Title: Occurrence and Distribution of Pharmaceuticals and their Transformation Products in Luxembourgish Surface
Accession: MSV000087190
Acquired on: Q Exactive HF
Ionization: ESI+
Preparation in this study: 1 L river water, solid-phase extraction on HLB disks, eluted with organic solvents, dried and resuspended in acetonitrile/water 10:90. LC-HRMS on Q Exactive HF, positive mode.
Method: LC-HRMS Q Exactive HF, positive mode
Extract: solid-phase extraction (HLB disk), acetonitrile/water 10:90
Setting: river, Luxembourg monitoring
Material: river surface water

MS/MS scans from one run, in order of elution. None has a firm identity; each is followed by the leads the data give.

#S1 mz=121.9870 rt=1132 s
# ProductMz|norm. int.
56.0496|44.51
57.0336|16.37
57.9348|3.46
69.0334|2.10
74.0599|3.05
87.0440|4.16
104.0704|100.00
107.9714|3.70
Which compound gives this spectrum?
Likely inorganic or metal-containing ion. This scan alone may not settle the call.

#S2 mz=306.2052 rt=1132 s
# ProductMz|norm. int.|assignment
134.0713|3.07|
219.1013|6.52|C13H15O3+
243.1736|100.00|C17H23O+
259.1686|16.76|C17H23O2+
289.1790|5.94|C18H25O3+
Which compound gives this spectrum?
Likely formula C18H24O3 ([M+NH4]+, ion C18H28NO3+).

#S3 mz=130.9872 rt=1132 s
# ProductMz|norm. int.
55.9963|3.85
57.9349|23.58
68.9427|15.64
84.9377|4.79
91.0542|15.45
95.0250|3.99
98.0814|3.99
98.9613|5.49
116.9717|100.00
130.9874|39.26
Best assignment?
Likely inorganic or metal-containing ion.

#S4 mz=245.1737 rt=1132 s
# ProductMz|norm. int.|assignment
57.0700|19.19|C4H9+
87.0439|24.95|C4H7O2+
109.1009|4.06|C8H13+
115.0388|100.00|C5H7O3+
129.0543|23.79|C6H9O3+
133.0495|12.35|C5H9O4+
157.1005|7.32|C12H13+
171.1162|4.56|
185.1319|8.78|
187.1476|6.11|
199.1481|11.41|
201.0240|24.48|
213.1094|5.48|
215.0393|11.14|
217.1580|6.79|
227.1425|23.65|
227.1791|12.71|
231.0345|26.66|
Annotation?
Likely formula C13H24O4 ([M+H]+, ion C13H25O4+). This scan alone may not settle the call.

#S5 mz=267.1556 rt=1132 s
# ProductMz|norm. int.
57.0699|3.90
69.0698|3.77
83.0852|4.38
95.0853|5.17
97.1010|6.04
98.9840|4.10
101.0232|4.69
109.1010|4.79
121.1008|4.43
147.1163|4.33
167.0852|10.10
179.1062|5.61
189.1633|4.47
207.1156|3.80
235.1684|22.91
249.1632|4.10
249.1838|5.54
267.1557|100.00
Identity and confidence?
Tentative composition C13H24NaO4+. This ion alone may not settle the call.

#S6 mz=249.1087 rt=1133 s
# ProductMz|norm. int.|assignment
57.0700|12.22|C4H9+
95.0854|2.30|
109.1009|1.95|
119.0854|2.24|
121.1011|2.77|
133.1010|3.49|
135.1166|2.13|
137.0596|4.68|C8H9O2+
147.1169|3.22|
161.0957|13.11|C11H13O+
175.1116|1.81|
189.1634|8.32|
193.1220|88.99|
203.1793|5.41|
213.1631|2.32|
231.1738|14.93|
249.1092|100.00|C12H18NaO4+ (precursor)
Identity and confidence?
Tentatively 2-[2-(2-phenoxyethoxy)ethoxy]ethanol, OCCOCCOCCOc1ccccc1 (C12H18O4, [M+Na]+). This ion alone may not settle the call.

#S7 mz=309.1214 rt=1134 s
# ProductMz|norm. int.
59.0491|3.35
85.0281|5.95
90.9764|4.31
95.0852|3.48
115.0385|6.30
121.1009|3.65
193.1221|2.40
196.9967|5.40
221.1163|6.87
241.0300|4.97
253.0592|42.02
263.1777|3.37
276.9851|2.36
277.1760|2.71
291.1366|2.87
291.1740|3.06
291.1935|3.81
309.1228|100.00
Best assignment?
Neutral losses: C4H8 to 253.0592. Small ions: 121.1009 C9H13+, 115.0385 C5H7O3+, 95.0852 C7H11+, 85.0281 C4H5O2+, 59.0491 C3H7O+. Formula: undetermined. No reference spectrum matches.

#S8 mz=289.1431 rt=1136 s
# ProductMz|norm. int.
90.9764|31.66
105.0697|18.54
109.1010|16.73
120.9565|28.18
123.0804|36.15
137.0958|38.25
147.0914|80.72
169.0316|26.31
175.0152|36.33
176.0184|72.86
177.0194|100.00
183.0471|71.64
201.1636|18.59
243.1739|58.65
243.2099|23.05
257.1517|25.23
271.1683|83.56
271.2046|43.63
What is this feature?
Small ions: 147.0914 C9H11N2+, 137.0958 C9H13O+, 123.0804 C8H11O+, 109.1010 C8H13+, 105.0697 C8H9+. Formula: undetermined. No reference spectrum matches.

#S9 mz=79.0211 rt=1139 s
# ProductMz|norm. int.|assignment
61.0107|18.95|C2H5S+
62.0185|3.59|
62.9899|1.56|
63.9977|52.78|
79.0211|100.00|C2H7OS+ (precursor)
Best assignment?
Best structure, with high confidence: Dimethyl sulfoxide, C[S+](C)[O-] (C2H6OS, [M+H]+).
Structure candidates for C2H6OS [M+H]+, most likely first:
  Dimethyl sulfoxide, C[S+](C)[O-], p=90%
  something else, p=10%

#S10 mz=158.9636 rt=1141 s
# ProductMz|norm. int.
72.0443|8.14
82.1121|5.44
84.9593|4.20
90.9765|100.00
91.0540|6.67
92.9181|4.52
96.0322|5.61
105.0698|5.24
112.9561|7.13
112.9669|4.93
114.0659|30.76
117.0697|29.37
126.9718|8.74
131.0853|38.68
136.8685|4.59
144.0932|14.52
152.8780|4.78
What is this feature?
Likely inorganic or metal-containing ion. This scan alone may not settle the call.

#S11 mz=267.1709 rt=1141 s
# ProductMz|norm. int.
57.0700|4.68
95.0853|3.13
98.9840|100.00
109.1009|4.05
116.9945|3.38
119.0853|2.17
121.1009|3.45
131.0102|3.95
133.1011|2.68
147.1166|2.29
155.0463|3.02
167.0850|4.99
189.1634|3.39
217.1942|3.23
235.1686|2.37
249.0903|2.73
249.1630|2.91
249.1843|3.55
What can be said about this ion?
Tentative formulas, best first: C12H28O4P+ 0.41. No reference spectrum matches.

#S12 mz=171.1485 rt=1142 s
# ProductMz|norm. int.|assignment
57.0700|7.73|C4H9+
69.0699|3.11|C5H9+
70.9660|1.56|
72.0443|17.58|C3H6NO+
73.0284|3.94|
83.0854|4.14|C6H11+
87.0441|5.40|
89.0708|45.90|C3H9N2O+
110.9566|2.40|
115.0388|2.55|
117.9797|1.57|
125.0963|2.06|C8H13O+
129.9798|2.44|
143.0853|5.84|
153.0913|1.56|
156.0932|4.28|
157.0179|2.86|
171.1490|100.00|C9H19N2O+ (precursor)
What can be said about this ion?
[M+H]+ of C9H18N2O; a weak lead is 3-Cyclohexyl-1,1-dimethylurea, CN(C)C(=O)NC1CCCCC1 or something close to it.
Structure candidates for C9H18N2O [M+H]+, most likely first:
  3-Cyclohexyl-1,1-dimethylurea, CN(C)C(=O)NC1CCCCC1, p=25%
  something else, p=75%

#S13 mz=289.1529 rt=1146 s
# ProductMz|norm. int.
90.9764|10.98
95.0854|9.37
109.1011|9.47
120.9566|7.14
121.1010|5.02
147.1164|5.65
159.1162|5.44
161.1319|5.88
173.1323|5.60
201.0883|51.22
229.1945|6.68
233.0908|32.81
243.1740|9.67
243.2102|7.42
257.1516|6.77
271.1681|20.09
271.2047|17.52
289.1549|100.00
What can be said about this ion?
Composition C12H27NaO4P+; not identified further. This scan alone may not settle the call.

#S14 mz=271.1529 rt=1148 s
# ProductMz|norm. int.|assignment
89.0596|48.85|C4H9O2+
93.0697|11.02|C7H9+
121.0646|100.00|C8H9O+
133.0857|10.30|C6H13O3+
147.0800|5.08|C10H11O+
165.0907|19.82|C10H13O2+
211.1473|3.94|
225.1634|2.45|
243.1737|3.35|
253.1582|3.88|
253.1946|2.56|
271.1505|21.15|C14H23O5+ (precursor)
Identity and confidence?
Likely 2-[2-[2-(2-phenoxyethoxy)ethoxy]ethoxy]ethanol, OCCOCCOCCOCCOc1ccccc1 (C14H22O5, [M+H]+).
Structure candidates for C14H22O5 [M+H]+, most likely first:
  2-[2-[2-(2-phenoxyethoxy)ethoxy]ethoxy]ethanol, OCCOCCOCCOCCOc1ccccc1, p=76%
  something else, p=24%

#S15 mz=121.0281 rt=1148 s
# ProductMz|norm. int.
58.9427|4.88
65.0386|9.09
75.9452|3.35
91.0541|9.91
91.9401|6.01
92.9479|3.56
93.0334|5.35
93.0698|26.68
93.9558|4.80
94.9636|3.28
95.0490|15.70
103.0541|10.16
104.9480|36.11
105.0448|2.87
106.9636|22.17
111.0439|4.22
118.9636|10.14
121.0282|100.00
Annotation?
Tentative composition C7H5O2+.

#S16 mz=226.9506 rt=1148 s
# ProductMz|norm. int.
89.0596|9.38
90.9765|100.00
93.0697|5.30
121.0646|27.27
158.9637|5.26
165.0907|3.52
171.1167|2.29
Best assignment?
Reads as salt cluster ion (C3HO4F3Na3+).

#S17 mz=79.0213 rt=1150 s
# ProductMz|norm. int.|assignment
61.0107|18.55|C2H5S+
62.0185|3.98|
62.9899|2.01|
63.9977|53.32|
79.0211|100.00|C2H7OS+ (precursor)
What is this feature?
Best structure, with high confidence: Dimethyl sulfoxide, C[S+](C)[O-] (C2H6OS, [M+H]+).
Structure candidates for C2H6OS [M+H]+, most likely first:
  Dimethyl sulfoxide, C[S+](C)[O-], p=90%
  something else, p=10%

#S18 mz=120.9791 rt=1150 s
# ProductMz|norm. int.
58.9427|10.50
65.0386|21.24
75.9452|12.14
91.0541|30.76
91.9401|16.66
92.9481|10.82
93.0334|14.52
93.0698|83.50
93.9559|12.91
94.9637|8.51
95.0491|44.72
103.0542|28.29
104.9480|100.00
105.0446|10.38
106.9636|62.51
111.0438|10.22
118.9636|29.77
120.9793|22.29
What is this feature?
Reads as nickel adduct ion (NiC2H7O2+).

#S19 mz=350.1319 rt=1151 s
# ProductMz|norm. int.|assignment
243.1161|4.63|C11H19N2O2S+
256.1235|0.59|
270.1394|10.05|C16H17FN3+
271.1472|17.59|C16H18FN3+•
272.1548|4.44|C16H19FN3+
303.1373|0.68|
350.1324|100.00|C17H21FN3O2S+ (precursor)
What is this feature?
Likely formula C17H20FN3O2S ([M+H]+, ion C17H21FN3O2S+).
Structure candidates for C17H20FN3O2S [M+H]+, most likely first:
  C=Cc1c(-c2ccc(F)cc2)nc(N(C)S(C)(=O)=O)nc1C(C)C, p=27%
  something else, p=73%

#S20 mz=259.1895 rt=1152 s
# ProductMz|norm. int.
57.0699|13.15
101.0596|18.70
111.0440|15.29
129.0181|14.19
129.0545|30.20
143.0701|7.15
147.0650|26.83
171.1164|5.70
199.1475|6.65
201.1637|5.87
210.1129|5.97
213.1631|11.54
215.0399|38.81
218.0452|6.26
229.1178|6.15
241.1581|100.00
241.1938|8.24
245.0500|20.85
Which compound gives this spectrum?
Likely formula C14H26O4 ([M+H]+, ion C14H27O4+).

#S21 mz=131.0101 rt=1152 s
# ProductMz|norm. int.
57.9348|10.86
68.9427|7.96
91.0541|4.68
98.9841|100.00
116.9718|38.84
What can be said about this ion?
Likely inorganic or metal-containing ion.

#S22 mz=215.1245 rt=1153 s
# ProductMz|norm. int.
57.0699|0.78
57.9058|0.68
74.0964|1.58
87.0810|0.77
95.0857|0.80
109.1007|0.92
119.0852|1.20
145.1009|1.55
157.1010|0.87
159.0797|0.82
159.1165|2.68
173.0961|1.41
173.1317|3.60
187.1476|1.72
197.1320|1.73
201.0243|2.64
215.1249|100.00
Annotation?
Small ions: 87.0810 C5H11O+, 57.0699 C4H9+. Formula: undetermined. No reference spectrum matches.

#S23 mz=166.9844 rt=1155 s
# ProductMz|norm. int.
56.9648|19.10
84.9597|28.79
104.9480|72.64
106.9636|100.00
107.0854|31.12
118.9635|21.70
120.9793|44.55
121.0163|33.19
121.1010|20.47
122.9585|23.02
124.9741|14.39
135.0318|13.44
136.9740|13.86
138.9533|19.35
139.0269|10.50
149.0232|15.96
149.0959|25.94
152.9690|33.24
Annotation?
Likely inorganic or metal-containing ion.

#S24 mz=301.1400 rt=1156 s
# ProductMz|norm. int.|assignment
93.0696|1.28|C7H9+
95.0854|1.76|C7H11+
109.1011|1.41|C8H13+
133.1008|1.46|C10H13+
145.1008|1.38|C11H13+
159.1168|1.89|C12H15+
171.1169|1.56|C13H15+
173.1324|1.64|C13H17+
209.9967|1.55|
241.1947|2.49|
245.0779|2.96|C12H14NaO4+
255.1743|2.19|
255.2102|2.23|
269.1537|1.43|
283.1689|4.10|
283.2043|3.74|
287.1636|5.20|
301.1406|100.00|C16H22NaO4+ (precursor)
Best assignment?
Likely formula C16H22O4 ([M+Na]+, ion C16H22NaO4+). This scan alone may not settle the call.
Structure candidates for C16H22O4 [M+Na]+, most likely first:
  Dibutyl phthalate, CCCCOC(=O)c1ccccc1C(=O)OCCCC, p=31%
  Di-tert-butyl phthalate, CC(C)(C)OC(=O)c1ccccc1C(=O)OC(C)(C)C, p=6%
  Diisobutyl phthalate, CC(C)COC(=O)c1ccccc1C(=O)OCC(C)C, p=6%
  something else, p=57%

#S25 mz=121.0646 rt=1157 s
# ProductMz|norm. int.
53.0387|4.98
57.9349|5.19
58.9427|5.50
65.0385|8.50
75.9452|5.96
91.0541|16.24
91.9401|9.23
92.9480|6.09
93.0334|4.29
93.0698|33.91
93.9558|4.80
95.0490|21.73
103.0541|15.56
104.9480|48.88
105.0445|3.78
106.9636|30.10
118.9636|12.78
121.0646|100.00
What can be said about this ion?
Composition C8H9O+; not identified further. Possibly formed in the source.
